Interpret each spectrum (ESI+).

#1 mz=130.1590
130.1588, 100% = C8H20N+ (precursor) / 88.1119, 50% = C5H14N+ / 84.0807, 8% / 84.0441, 6% / 87.0037, 4% / 70.0649, 3% / 125.9607, 3% / 74.0233, 3% / 57.0701, 2% / 88.0754, 2% / 71.0492, 1% / 71.9290, 1% / 74.0964, 1% / 85.0646, 1%.
Annotation?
Tentative composition C8H20N+. Estimated probability 0.78. RT = 198 s

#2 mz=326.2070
70.0650, 100% = C4H8N+ / 213.1230, 30% = C10H17N2O3+ / 211.1434, 14% = C11H19N2O2+ / 116.0705, 12% = C5H10NO2+ / 86.0963, 11% = C5H12N+ / 326.2061, 9% = C16H28N3O4+ (precursor) / 183.1490, 8% = C10H19N2O+ / 309.1444, 6% / 211.1083, 5% / 138.0914, 3% / 98.0600, 3% / 114.0548, 3% / 86.0600, 2% / 183.1133, 2%.
What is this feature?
[M+H]+ of C16H27N3O4; a weak lead is Ile-Pro-Pro, CCC(C)C(N)C(=O)N1CCCC1C(=O)N1CCCC1C(=O)O or something close to it. Likely class: Polypeptides. Estimated probability 0.51. RT = 202 s.
Possible structures for C16H27N3O4 [M+H]+ (probability): Ile-Pro-Pro, CCC(C)C(N)C(=O)N1CCCC1C(=O)N1CCCC1C(=O)O, p=0.34; Leu-Pro-Pro, CC(C)CC(N)C(=O)N1CCCC1C(=O)N1CCCC1C(=O)O, p=0.30; none of these, p=0.36

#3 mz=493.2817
493.2826, 100% = C28H37N4O4+ (precursor) / 84.0807, 50% = C5H10N+ / 136.0752, 28% = C8H10NO+ / 70.0650, 27% = C4H8N+ / 86.0963, 24% = C5H12N+ / 155.1174, 24% = C8H15N2O+ / 112.1119, 21% = C7H14N+ / 72.0807, 16% = C4H10N+ / 110.0712, 14% = C5H8N3+ / 113.0704, 12% = C5H9N2O+ / 129.1382, 12% = C7H17N2+ / 84.0444, 9% = C4H6NO+ / 98.0965, 9% = C6H12N+ / 129.1017, 8% = C6H13N2O+.
What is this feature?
Tentative composition C28H37N4O4+. A better scan would help confirm this. Estimated probability 0.57. RT = 201 s.
Possible structures for C28H36N4O4 [M+H]+ (probability): O=C1C2c3cc(ccc3OC2c2ccc(O)cc2)C2CC(O)=NCCCN1CCCCNCCCN2, p=0.22; O=C1CC2NCCCNCCCCN(CCCN1)C(=O)C=Cc1ccc(O)c(c1)Oc1ccc2cc1, p=0.05; O=C1CC2NCCCNCCCCN(CCCN1)C(=O)C1c3c(cccc32)OC1c1ccc(O)cc1, p=0.03; none of these, p=0.70

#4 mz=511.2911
511.2904, 100% = C28H39N4O5+ (precursor) / 112.1119, 63% = C7H14N+ / 84.0806, 43% = C5H10N+ / 129.1384, 28% = C7H17N2+ / 70.0651, 12% = C4H8N+ / 267.0659, 12% / 437.2053, 11% = C25H29N2O5+ / 72.0807, 9% = C4H10N+ / 58.0654, 9% = C3H8N+ / 494.2650, 7% = C28H36N3O5+ / 366.1332, 6% = C21H20NO5+ / 86.0961, 5% = C5H12N+ / 225.0542, 4% = C14H9O3+ / 155.1178, 4% = C8H15N2O+.
Identity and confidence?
Tentative composition C28H39N4O5+. This ion alone may not settle the call. Estimated probability 0.75. RT = 203 s

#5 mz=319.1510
319.1518, 100% = C14H19N6O3+ (precursor) / 277.1287, 89% = C13H17N4O3+ / 302.1238, 46% = C14H16N5O3+ / 231.0757, 28% = C12H11N2O3+ / 259.1176, 23% = C13H15N4O2+ / 301.0857, 15% / 211.0857, 15% / 132.0440, 14% = C8H6NO+ / 70.0650, 11% = C4H8N+ / 56.0496, 10% = C3H6N+ / 301.1193, 9% / 72.0807, 9% = C4H10N+ / 260.1015, 7% / 83.0603, 7% = C4H7N2+.
Best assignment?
Tentative composition C14H19N6O3+. A better scan would help confirm this. Estimated probability 0.73. RT = 198 s

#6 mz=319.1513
319.1517, 100% = C14H19N6O3+ (precursor) / 277.1287, 87% = C13H17N4O3+ / 302.1235, 49% = C14H16N5O3+ / 231.0760, 28% = C12H11N2O3+ / 259.1181, 24% = C13H15N4O2+ / 72.0807, 21% = C4H10N+ / 132.0445, 11% = C8H6NO+ / 130.0652, 10% = C9H8N+ / 56.0496, 9% = C3H6N+ / 187.0867, 9% = C11H11N2O+ / 70.0651, 8% = C4H8N+ / 233.1393, 8% = C12H17N4O+ / 188.0714, 8% / 151.0617, 7% = C6H7N4O+.
Annotation?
Tentative composition C14H19N6O3+. A better scan would help confirm this. Estimated probability 0.64. RT = 206 s

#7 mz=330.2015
132.0441, 100% = C8H6NO+ / 70.0650, 62% = C4H8N+ / 105.0571, 29% = C7H7N+• / 244.1072, 23% / 229.1537, 14% = C11H21N2O3+ / 86.0962, 11% = C5H12N+ / 330.2034, 11% = C15H28N3O5+ (precursor) / 137.0472, 10% = C7H7NO2+• / 72.0807, 8% = C4H10N+ / 74.0600, 7% = C3H8NO+ / 116.0705, 6% = C5H10NO2+ / 171.1125, 6% = C8H15N2O2+ / 83.0601, 6% = C4H7N2+ / 199.1070, 5% = C9H15N2O3+.
Best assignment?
Ion C15H28N3O5+, likely [M+H]+ of C15H27N3O5; structure open. Likely class: Carboxylic acids and derivatives. Estimated probability 0.95. RT = 206 s.
Possible structures for C15H27N3O5 [M+H]+ (probability): Thr-Leu-Pro, CC(C)CC(NC(=O)C(N)C(C)O)C(=O)N1CCCC1C(=O)O, p=0.09; Thr-Ile-Pro, CCC(C)C(NC(=O)C(N)C(C)O)C(=O)N1CCCC1C(=O)O, p=0.09; none of these, p=0.82

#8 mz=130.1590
130.1588, 100% = C8H20N+ (precursor) / 88.1119, 53% = C5H14N+ / 84.0806, 9% / 74.0235, 5% / 84.0442, 5% / 57.0700, 4% = C4H9+ / 87.0038, 3% / 70.0650, 2% / 88.0753, 2% / 86.0965, 2% / 71.9292, 2% / 125.9603, 2% / 112.0752, 1% / 74.0963, 1%.
Best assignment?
Tentative composition C8H20N+. Estimated probability 0.78. RT = 202 s

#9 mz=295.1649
136.0755, 100% = C8H10NO+ / 86.0962, 19% = C5H12N+ / 119.0490, 13% = C8H7O+ / 295.1648, 11% = C15H23N2O4+ (precursor) / 249.1595, 5% = C14H21N2O2+ / 150.0772, 5% / 120.0807, 4% = C8H10N+ / 91.0654, 4% / 121.0645, 4% / 132.1017, 3% / 182.1280, 3% / 114.0659, 3% / 84.0807, 3% / 84.0443, 3%.
Annotation?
Likely Ile-Tyr, CCC(C)C(N)C(=O)NC(Cc1ccc(O)cc1)C(=O)O or a close isomer (C15H22N2O4, [M+H]+). Likely class: Carboxylic acids and derivatives. Estimated probability 0.72. RT = 203 s.
Possible structures for C15H22N2O4 [M+H]+ (probability): H-Leu-Tyr-OH, CC(C)CC(N)C(=O)NC(Cc1ccc(O)cc1)C(=O)O, p=0.30; Ile-Tyr, CCC(C)C(N)C(=O)NC(Cc1ccc(O)cc1)C(=O)O, p=0.06; H-Tyr-Leu-OH, CC(C)CC(NC(=O)C(N)Cc1ccc(O)cc1)C(=O)O, p=0.06; none of these, p=0.58

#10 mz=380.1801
120.0806, 100% = C8H10N+ / 72.0806, 57% = C4H10N+ / 219.1485, 38% = C13H19N2O+ / 247.1435, 14% = C14H19N2O2+ / 86.0962, 8% = C5H12N+ / 84.0805, 6% = C5H10N+ / 70.0650, 5% = C4H8N+ / 233.1130, 5% = C9H17N2O5+ / 84.0443, 4% / 103.0539, 3% / 380.1838, 2% = C18H26N3O6+ (precursor) / 100.0755, 2% / 110.0715, 2% / 200.8275, 2%.
What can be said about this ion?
[M+H]+ of C18H25N3O6; a weak lead is Val-Phe-Asp, CC(C)C(N)C(=O)NC(Cc1ccccc1)C(=O)NC(CC(=O)O)C(=O)O or something close to it. Likely class: Polypeptides. Estimated probability 0.64. RT = 200 s.
Possible structures for C18H25N3O6 [M+H]+ (probability): Val-Phe-Asp, CC(C)C(N)C(=O)NC(Cc1ccccc1)C(=O)NC(CC(=O)O)C(=O)O, p=0.64; none of these, p=0.36

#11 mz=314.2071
314.2065, 100% = C15H28N3O4+ (precursor) / 70.0650, 61% = C4H8N+ / 72.0807, 50% = C4H10N+ / 116.0704, 42% = C5H10NO2+ / 269.1854, 25% = C14H25N2O3+ / 84.0805, 19% = C5H10N+ / 215.1391, 19% = C10H19N2O3+ / 171.1490, 17% = C9H19N2O+ / 110.0711, 12% = C5H8N3+ / 199.1436, 11% = C10H19N2O2+ / 251.1749, 10% = C14H23N2O2+ / 297.1794, 9% = C15H25N2O4+ / 86.0962, 8% = C5H12N+ / 55.0544, 8% = C4H7+.
Annotation?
Composition C15H28N3O4+; not identified further. Likely class: Carboxylic acids and derivatives. A better scan would help confirm this. Estimated probability 0.93. RT = 200 s

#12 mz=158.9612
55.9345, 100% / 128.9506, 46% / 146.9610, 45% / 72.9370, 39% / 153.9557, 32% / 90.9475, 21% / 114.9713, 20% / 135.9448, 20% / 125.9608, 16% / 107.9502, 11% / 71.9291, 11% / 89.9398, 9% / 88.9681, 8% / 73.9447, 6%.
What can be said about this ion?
Likely inorganic or metal-containing ion. Estimated probability 0.80. RT = 205 s

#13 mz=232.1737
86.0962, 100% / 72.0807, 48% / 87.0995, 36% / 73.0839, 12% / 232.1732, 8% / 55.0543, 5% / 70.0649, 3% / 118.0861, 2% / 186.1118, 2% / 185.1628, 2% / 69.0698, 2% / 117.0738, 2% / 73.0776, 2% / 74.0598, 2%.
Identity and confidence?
Ion C11H23N2O3+, likely [M+H]+ of C11H22N2O3; structure open. Likely class: Carboxylic acids and derivatives. What was isolated is the M+1 isotope of that ion. Estimated probability 0.87. RT = 200 s

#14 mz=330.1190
132.0442, 100% = C8H6NO+ / 70.0650, 64% = C4H8N+ / 105.0570, 30% = C7H7N+• / 330.1179, 23% = C15H16N5O4+ (precursor) / 244.1075, 20% = C13H14N3O2+ / 229.1537, 17% / 86.0962, 11% / 137.0469, 9% / 116.0704, 8% = C5H10NO2+ / 72.0803, 6% = C4H10N+ / 199.1068, 6% / 74.0599, 6% = C3H8NO+ / 120.0441, 5% = C7H6NO+ / 171.1124, 5%.
Best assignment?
Ion C15H16N5O4+, likely [M+H]+ of C15H15N5O4; structure open. Estimated probability 0.75. RT = 206 s

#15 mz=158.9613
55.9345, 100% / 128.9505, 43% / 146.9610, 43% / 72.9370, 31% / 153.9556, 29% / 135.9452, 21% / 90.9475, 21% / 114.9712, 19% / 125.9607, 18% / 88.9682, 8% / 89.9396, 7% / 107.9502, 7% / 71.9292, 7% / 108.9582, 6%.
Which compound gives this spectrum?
Likely inorganic or metal-containing ion. Estimated probability 0.80. RT = 200 s

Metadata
Source: Mus musculus
Mass spectrometer: Q Exactive
Sample: extract: 70% methanol; material: feces
Title: BAAT knockout mouse metabolome
